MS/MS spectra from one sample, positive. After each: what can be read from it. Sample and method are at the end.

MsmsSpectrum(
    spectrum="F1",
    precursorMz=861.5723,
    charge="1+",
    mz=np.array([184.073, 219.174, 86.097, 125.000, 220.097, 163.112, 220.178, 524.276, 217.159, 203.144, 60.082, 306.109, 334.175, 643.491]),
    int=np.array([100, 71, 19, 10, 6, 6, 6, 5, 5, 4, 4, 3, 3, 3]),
    annotation=["", "C15H23O+", "C5H12N+", "C2H6O4P+", "C12H14NO3+", "C11H15O+", "", "C27H43NO7P+", "C15H21O+", "C14H19O+", "", "", "", ""]
)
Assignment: A weak lead: PC 40:9;O, C48H78NO9P, [M+NH4]+. Confidence 0.61. RT 220 s.

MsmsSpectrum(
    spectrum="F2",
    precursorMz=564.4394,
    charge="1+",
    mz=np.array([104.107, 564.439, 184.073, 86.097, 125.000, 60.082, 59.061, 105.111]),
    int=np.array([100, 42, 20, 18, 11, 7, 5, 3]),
    annotation=["C5H14NO+", "precursor", "", "C5H12N+", "C2H6O4P+", "C3H10N+", "", ""]
)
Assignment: C30H63NO6P+; most likely C30H62NO6P as [M+H]+. No structure assigned. Class: Glycerophospholipids. Confidence 0.94. RT 220 s.

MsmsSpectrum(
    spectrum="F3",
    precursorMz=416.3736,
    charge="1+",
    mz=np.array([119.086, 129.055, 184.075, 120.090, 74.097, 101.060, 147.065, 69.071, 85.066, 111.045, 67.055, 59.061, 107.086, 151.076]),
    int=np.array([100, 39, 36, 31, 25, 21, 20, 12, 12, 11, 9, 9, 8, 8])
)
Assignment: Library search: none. Candidate ion formulas, none certain: C24H50NO4+ (76% of fragment height). If C24H50NO4+: peaks explained: 151.076 C9H11O2+, 147.065 C6H11O4+, 129.055 C6H9O3+, 119.086 C9H11+, 111.045 C6H7O2+, 107.086 C8H11+, 101.060 C5H9O2+, 85.066 C5H9O+, 69.071 C5H9+, 67.055 C5H7+. RT 220 s.

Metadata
Organism: Homo sapiens
Material: plasma
Extract: chloroform/methanol (2:1)
Dataset: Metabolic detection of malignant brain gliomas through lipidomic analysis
